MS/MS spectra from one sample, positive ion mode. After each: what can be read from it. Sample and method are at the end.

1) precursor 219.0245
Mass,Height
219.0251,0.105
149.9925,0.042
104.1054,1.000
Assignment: Likely inorganic or metal-containing ion. A better scan would help confirm this. Confidence 0.60. RT 0.3 min.

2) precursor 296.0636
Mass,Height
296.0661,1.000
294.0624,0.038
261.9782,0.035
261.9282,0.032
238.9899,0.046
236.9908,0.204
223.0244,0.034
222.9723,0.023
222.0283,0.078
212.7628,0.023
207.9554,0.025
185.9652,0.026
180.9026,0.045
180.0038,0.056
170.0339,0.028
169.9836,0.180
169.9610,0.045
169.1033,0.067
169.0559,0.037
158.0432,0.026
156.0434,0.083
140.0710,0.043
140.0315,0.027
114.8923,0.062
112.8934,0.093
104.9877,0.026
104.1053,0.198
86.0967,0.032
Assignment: Tentative composition C8H20KNO6P+. A better scan would help confirm this. RT 0.3 min.

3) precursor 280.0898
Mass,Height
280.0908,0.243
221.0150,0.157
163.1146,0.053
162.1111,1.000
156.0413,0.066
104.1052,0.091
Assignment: [M+Na]+ of C8H20NO6P; best candidate, uncertain: Glycero-3-phosphocholine, C[N+](C)(C)CCOP(=O)([O-])OCC(O)CO. A better scan would help confirm this. Confidence 0.53. RT 0.3 min.
Structure candidates for C8H20NO6P [M+Na]+, most likely first: Glycero-3-phosphocholine, C[N+](C)(C)CCOP(=O)([O-])OCC(O)CO, p=53%; beta-glycerylphosphocholine, C[N+](C)(C)CCOP(=O)([O-])OC(CO)CO, p=11%; not listed, p=36%

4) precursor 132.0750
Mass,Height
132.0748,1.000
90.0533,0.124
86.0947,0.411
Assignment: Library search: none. No formula scored well. By mass alone: 90.0533 C3H8NO2+. RT 0.3 min.

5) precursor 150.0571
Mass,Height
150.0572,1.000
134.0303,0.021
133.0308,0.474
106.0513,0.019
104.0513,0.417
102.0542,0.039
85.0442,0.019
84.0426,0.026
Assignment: [M+H]+ of C5H11NO2S, probably Methionine, CSCCC(N)C(=O)O. A better scan would help confirm this. Confidence 0.73. RT 0.3 min.
Structure candidates for C5H11NO2S [M+H]+, most likely first: Methionine, CSCCC(N)C(=O)O, p=73%; not listed, p=27%

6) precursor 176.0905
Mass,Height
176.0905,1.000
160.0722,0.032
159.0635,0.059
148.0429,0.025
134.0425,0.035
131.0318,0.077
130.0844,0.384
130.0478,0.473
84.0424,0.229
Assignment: [M+H]+ of C7H13NO4; best candidate, uncertain: Poly(gamma-ethyl L-glutamate), CCOC(=O)CCC(N)C(=O)O. Class: Carboxylic acids and derivatives. A better scan would help confirm this. Confidence 0.61. RT 0.4 min.
Structure candidates for C7H13NO4 [M+H]+, most likely first: Poly(gamma-ethyl L-glutamate), CCOC(=O)CCC(N)C(=O)O, p=61%; not listed, p=39%

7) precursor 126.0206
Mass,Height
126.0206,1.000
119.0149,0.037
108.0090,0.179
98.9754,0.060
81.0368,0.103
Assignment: Tentative composition C2H8NO3S+. A better scan would help confirm this. RT 0.4 min.

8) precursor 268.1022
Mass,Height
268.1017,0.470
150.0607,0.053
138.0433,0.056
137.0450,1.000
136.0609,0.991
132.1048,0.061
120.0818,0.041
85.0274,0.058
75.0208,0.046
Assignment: Ion C10H14N5O4+, likely [M+H]+ of C10H13N5O4; structure open. A better scan would help confirm this. Confidence 0.73. RT 0.4 min.

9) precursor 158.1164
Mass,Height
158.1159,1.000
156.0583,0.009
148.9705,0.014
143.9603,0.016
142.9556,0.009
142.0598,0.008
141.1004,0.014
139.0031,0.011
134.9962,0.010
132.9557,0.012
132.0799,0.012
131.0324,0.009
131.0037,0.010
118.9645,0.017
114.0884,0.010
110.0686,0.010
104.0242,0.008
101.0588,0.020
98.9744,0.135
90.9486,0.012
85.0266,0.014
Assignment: Tentative composition C8H16NO2+. A better scan would help confirm this. RT 0.4 min.

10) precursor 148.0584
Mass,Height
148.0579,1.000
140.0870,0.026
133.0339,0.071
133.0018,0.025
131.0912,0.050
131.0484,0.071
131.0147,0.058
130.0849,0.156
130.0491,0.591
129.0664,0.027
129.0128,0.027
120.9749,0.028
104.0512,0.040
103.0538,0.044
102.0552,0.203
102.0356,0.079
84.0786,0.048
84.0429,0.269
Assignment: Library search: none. No formula scored well. Mass differences fit CH2O2 + H2O to 84.0429. By mass alone: 130.0491 C5H8NO3+. RT 0.5 min.

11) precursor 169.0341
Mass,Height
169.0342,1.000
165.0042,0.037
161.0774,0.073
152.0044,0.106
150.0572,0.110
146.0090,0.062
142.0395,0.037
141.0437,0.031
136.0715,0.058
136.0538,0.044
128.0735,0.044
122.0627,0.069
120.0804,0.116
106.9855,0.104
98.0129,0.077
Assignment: Tentative composition C5H5N4O3+. A better scan would help confirm this. RT 0.5 min.

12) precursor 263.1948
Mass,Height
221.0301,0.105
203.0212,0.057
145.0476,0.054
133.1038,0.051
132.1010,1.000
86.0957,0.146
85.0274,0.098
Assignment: Tentative composition C12H27N2O4+. A better scan would help confirm this. Confidence 0.90. RT 0.6 min.

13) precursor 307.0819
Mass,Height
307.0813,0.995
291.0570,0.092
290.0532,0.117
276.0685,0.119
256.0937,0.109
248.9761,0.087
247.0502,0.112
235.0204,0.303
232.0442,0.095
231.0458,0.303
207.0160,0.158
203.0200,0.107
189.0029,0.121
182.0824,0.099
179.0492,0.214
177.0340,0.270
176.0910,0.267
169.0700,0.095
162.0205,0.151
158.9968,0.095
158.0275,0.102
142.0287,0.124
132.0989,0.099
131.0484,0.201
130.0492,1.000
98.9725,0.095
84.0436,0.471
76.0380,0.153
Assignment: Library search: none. No formula scored well. Mass differences fit NH3 to 290.0532, C6H8O6 to 131.0484. By mass alone: 130.0492 C5H8NO3+, 84.0436 C4H6NO+, 76.0380 C2H6NO2+. Commonly read as 84.0436 (glutamate or glutamine fragment), though other structures fit. RT 0.6 min.

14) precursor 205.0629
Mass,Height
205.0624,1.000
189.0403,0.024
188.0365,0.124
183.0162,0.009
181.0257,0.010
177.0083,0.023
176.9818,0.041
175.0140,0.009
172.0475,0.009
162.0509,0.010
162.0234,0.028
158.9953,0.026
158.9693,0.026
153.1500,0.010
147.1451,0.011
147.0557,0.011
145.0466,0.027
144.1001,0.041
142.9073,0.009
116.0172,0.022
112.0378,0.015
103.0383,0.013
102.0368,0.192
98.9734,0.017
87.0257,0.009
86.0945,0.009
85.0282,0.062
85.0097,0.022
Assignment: Ion C7H13N2O3S+, likely [M+H]+ of C7H12N2O3S; structure open. Class: Carboxylic acids and derivatives. A better scan would help confirm this. Confidence 0.80. RT 0.6 min.
Structure candidates for C7H12N2O3S [M+H]+, most likely first: 2-[(2-methyl-1,3-thiazolidine-4-carbonyl)amino]acetic acid, CC1NC(C(=O)NCC(=O)O)CS1, p=27%; not listed, p=73%

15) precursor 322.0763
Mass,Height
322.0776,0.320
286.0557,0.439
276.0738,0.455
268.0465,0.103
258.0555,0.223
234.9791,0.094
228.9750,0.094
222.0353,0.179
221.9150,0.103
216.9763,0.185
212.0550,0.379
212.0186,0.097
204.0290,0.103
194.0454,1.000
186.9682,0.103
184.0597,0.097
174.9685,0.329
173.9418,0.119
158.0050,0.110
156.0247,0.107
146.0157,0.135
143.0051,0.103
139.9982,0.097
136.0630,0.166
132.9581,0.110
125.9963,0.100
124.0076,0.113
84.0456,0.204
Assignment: Composition C11H16NO10+; not identified further. A better scan would help confirm this. RT 0.7 min.

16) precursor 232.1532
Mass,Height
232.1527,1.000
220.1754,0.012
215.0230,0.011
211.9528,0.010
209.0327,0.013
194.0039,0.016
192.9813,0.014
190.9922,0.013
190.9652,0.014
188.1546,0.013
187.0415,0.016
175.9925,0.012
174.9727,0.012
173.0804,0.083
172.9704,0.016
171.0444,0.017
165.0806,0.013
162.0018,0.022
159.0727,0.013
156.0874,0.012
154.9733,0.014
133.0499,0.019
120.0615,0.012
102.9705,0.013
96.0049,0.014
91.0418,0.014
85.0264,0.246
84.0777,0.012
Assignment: Composition C11H22NO4+; not identified further. RT 0.8 min.

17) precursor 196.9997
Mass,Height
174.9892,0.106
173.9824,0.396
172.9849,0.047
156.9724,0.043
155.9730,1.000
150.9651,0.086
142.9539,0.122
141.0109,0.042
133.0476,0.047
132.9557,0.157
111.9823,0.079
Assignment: Likely inorganic or metal-containing ion. Confidence 0.80. RT 0.9 min.

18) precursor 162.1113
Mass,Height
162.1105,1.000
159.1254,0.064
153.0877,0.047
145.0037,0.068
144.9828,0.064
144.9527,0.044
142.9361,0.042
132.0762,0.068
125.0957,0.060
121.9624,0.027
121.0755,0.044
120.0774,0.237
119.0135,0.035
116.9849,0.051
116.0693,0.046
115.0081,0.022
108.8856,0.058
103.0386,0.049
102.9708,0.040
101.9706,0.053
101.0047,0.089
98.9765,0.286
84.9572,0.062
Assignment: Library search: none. No formula scored well. Mass differences fit C2H6O to 116.0693, C3H9N to 103.0386. By mass alone: 116.0693 C5H10NO2+, 103.0386 C4H7O3+. RT 0.9 min.

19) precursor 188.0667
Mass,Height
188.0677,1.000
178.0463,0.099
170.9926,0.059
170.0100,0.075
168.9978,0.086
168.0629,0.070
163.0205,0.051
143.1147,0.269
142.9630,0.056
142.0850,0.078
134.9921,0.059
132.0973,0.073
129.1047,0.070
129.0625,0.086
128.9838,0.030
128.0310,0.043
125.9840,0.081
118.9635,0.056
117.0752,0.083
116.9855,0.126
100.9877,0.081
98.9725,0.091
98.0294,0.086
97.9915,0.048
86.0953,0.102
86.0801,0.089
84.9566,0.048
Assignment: Tentative composition C9H11NNaO2+. Another ion of the same compound would help confirm this. RT 0.9 min.

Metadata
Sample origin: Mus musculus
Acquired on: maXis
Title: CalTech murine model autism study
